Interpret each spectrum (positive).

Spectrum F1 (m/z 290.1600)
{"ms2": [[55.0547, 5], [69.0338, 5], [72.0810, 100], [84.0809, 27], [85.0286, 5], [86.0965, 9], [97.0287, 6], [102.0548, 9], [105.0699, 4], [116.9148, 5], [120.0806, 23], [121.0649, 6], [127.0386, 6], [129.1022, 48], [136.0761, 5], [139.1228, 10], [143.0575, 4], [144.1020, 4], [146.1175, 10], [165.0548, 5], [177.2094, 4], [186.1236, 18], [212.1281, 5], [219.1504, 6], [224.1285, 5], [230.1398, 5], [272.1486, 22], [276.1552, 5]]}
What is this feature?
Neutral losses: H2O to 272.1486. By mass alone: 146.1175 C7H16NO2+, 139.1228 C8H15N2+, 129.1022 C6H13N2O+, 102.0548 C4H8NO2+, 97.0287 C5H5O2+, 86.0965 C5H12N+, 84.0809 C5H10N+, 72.0810 C4H10N+. Often a marker: 84.0809 (lysine or pipecolate immonium); isomers are possible. Retention time: 53 s.

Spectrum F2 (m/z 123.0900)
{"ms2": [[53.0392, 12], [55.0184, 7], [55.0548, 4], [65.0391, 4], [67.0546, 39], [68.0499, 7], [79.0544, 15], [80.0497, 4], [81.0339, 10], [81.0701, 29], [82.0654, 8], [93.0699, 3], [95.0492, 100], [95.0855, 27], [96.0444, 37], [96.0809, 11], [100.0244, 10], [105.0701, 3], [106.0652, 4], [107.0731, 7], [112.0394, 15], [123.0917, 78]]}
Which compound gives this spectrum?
By mass alone: 96.0809 C6H10N+, 95.0855 C7H11+, 82.0654 C5H8N+, 81.0701 C6H9+, 79.0544 C6H7+. Retention time: 56 s.

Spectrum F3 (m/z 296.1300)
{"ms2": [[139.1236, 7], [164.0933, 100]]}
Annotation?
By mass alone: 164.0933 C7H10N5+, 139.1236 C8H15N2+. Retention time: 57 s.

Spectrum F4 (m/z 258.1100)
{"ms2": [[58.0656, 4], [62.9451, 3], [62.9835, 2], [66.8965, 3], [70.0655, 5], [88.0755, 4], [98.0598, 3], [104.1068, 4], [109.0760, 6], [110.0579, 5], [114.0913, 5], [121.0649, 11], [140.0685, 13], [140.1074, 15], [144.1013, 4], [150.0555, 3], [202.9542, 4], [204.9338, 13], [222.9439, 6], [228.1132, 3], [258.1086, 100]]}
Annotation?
Tentative composition C13H17NNaO3+. Retention time: 58 s.
Peaks: m/z 58.0656 C3H8N+ | m/z 62.9835 C2NaO+ | m/z 70.0655 C4H8N+ | m/z 88.0755 C4H10NO+ | m/z 98.0598 C5H8NO+ | m/z 104.1068 C5H14NO+ | m/z 110.0579 C4H9NNaO+ | m/z 114.0913 C6H12NO+ | m/z 121.0649 C8H9O+ | m/z 140.0685 C5H11NNaO2+ | m/z 140.1074 C8H14NO+ | m/z 144.1013 C7H14NO2+ | m/z 150.0555 C8H8NO2+ | m/z 258.1086 C13H17NNaO3+ (precursor)

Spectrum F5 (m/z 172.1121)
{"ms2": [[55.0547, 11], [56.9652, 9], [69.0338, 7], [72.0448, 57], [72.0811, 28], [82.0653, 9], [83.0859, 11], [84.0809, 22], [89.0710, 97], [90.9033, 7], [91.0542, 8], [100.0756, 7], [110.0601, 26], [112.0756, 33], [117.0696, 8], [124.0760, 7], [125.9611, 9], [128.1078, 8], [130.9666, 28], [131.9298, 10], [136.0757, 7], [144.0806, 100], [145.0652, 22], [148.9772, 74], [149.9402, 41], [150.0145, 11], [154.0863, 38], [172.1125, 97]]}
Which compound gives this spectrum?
Tentative composition C12H14N+. May be an in-source fragment. Retention time: 58 s.

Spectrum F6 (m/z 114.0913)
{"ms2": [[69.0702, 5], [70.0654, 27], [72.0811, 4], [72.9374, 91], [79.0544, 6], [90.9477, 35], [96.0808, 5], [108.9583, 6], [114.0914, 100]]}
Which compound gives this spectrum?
Likely formula C6H11NO ([M+H]+, ion C6H12NO+). Retention time: 60 s.

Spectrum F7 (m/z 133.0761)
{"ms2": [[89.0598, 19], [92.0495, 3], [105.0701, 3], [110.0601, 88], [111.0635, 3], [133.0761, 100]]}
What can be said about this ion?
Tentative composition C8H9N2+. Some main peaks are unassigned, so the spectrum may be mixed. Retention time: 62 s.

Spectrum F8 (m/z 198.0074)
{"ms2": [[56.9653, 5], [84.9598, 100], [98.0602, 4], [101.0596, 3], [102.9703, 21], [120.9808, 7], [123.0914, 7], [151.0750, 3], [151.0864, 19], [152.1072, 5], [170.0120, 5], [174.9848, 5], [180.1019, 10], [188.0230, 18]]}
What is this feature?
Unassigned. Retention time: 64 s.

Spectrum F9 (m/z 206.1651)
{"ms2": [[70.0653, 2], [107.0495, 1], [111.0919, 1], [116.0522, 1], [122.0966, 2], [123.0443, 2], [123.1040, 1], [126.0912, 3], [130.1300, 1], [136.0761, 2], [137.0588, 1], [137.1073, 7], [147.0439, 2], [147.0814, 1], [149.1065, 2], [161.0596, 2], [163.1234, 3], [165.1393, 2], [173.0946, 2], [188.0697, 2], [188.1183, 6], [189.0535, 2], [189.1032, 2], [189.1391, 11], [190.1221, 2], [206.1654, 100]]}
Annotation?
Likely formula C12H19N3 ([M+H]+, ion C12H20N3+). Retention time: 67 s.

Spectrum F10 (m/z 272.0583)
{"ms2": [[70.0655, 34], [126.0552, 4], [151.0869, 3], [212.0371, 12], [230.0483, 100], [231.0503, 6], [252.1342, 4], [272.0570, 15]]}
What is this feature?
Neutral losses: C2H2O to 230.0483, C2H4O2 to 212.0371. Formula candidates: C11H14NO5S+ 0.86. If right, neutral C11H13NO5S, [M+H]+. Under C11H14NO5S+: peaks explained: 230.0483 C9H12NO4S+, 212.0371 C9H10NO3S+, 70.0655 C4H8N+. Retention time: 68 s.

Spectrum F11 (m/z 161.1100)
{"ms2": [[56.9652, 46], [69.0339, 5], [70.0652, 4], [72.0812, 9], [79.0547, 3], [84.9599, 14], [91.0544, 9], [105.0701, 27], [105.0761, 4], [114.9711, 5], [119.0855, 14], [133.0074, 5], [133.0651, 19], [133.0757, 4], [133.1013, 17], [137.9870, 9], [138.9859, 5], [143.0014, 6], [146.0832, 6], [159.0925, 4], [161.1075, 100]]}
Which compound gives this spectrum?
By mass alone: 72.0812 C4H10N+, 70.0652 C4H8N+. Retention time: 69 s.

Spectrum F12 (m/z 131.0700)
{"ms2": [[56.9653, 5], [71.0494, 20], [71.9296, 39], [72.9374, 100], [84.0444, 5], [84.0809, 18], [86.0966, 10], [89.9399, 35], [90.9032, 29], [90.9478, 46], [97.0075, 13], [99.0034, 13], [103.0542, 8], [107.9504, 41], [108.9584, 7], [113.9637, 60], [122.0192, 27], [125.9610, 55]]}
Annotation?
Neutral losses: C2H4O2 to 71.0494. By mass alone: 84.0444 C4H6NO+, 71.0494 C4H7O+. Retention time: 70 s.

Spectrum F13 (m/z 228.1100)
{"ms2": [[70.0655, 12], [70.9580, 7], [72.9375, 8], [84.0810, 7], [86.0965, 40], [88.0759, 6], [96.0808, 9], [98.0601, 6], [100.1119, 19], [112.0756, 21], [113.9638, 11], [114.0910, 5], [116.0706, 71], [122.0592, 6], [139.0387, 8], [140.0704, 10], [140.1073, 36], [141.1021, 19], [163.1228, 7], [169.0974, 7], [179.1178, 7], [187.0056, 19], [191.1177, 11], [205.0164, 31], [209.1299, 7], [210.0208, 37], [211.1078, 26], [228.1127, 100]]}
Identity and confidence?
By mass alone: 169.0974 C8H13N2O2+, 163.1228 C10H15N2+, 112.0756 C6H10NO+, 98.0601 C5H8NO+, 96.0808 C6H10N+, 88.0759 C4H10NO+, 86.0965 C5H12N+, 84.0810 C5H10N+, 70.0655 C4H8N+. Often a marker: 86.0965 (leucine or isoleucine immonium), 70.0655 (proline immonium); isomers are possible. Retention time: 70 s.

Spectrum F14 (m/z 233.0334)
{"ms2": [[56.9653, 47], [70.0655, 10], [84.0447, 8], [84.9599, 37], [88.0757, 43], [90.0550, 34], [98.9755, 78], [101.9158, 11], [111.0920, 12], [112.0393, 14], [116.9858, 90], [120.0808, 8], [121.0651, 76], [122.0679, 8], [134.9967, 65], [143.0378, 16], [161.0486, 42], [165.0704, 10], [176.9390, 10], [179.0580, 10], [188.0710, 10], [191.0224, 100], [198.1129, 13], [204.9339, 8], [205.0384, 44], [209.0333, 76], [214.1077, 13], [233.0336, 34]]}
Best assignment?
Neutral losses: CO to 205.0384, C2H2O to 191.0224. By mass alone: 112.0393 C5H6NO2+, 90.0550 C3H8NO2+, 84.0447 C4H6NO+, 70.0655 C4H8N+. Retention time: 70 s.

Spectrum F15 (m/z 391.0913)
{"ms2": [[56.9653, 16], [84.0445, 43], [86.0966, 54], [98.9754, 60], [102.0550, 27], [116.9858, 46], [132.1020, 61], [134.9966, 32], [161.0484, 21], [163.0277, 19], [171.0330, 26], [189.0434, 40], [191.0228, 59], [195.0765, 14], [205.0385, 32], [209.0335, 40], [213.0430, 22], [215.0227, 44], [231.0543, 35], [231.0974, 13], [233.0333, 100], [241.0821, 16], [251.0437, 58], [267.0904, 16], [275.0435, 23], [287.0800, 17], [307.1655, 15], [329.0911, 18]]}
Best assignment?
By mass alone: 132.1020 C6H14NO2+, 102.0550 C4H8NO2+, 86.0966 C5H12N+, 84.0445 C4H6NO+. Often a marker: 86.0966 (leucine or isoleucine immonium), 84.0445 (glutamate or glutamine fragment); isomers are possible. Formula candidates: C13H19N4O8S+ 0.42. Retention time: 70 s.

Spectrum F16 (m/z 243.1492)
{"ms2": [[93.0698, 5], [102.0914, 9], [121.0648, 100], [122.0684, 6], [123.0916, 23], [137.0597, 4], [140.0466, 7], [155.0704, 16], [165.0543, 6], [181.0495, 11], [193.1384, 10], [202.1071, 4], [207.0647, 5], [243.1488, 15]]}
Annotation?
Tentative composition C15H19N2O+. The call may need more than this one scan. Retention time: 71 s.
Peaks: m/z 93.0698 C7H9+ | m/z 102.0914 C5H12NO+ | m/z 121.0648 C8H9O+ | m/z 123.0916 C7H11N2+ | m/z 243.1488 C15H19N2O+ (precursor)

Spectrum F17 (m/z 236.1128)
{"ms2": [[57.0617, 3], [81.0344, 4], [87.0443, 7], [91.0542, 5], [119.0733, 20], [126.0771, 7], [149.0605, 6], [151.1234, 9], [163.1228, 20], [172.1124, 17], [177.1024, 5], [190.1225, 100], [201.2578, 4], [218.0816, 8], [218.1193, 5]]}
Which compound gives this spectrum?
By mass alone: 87.0443 C4H7O2+. Retention time: 72 s.

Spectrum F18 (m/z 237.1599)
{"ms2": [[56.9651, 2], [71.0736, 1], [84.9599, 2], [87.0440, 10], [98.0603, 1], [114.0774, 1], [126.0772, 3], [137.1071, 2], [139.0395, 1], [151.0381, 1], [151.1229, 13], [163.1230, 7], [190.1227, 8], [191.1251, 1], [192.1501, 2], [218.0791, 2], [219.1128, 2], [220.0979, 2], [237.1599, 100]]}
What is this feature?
Tentative composition C13H21N2O2+. Retention time: 73 s.
Peaks: m/z 87.0440 C4H7O2+ | m/z 98.0603 C5H8NO+ | m/z 137.1071 C8H13N2+ | m/z 151.1229 C9H15N2+ (loss of C4H6O2) | m/z 163.1230 C10H15N2+ (loss of C3H6O2) | m/z 190.1227 C12H16NO+ (loss of CH5NO) | m/z 237.1599 C13H21N2O2+ (precursor)

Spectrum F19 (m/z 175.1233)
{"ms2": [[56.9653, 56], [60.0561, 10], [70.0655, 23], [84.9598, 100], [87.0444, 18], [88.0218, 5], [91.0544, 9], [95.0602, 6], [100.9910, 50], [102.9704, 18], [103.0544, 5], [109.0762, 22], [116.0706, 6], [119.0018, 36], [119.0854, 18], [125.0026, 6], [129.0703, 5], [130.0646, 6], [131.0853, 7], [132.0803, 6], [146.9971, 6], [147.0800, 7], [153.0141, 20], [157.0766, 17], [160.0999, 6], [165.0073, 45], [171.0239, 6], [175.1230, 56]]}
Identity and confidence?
By mass alone: 132.0803 C9H10N+, 131.0853 C10H11+, 130.0646 C9H8N+, 129.0703 C10H9+, 119.0854 C9H11+, 109.0762 C6H9N2+, 95.0602 C5H7N2+, 91.0544 C7H7+, 70.0655 C4H8N+. Often a marker: 70.0655 (proline immonium); isomers are possible. Retention time: 74 s.

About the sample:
Organism: Homo sapiens
Mass spectrometer: Q Exactive
Preparation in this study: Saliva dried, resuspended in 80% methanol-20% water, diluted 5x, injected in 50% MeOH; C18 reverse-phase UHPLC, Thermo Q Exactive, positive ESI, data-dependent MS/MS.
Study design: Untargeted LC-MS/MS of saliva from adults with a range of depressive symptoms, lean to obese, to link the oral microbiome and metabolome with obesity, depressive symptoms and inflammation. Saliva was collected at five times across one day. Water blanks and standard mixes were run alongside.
Sample metadata: material: saliva; time: 19:00 h; extract: 80% methanol
Dataset: SEED - Saliva Dataset
Tags: saliva, human, SEED
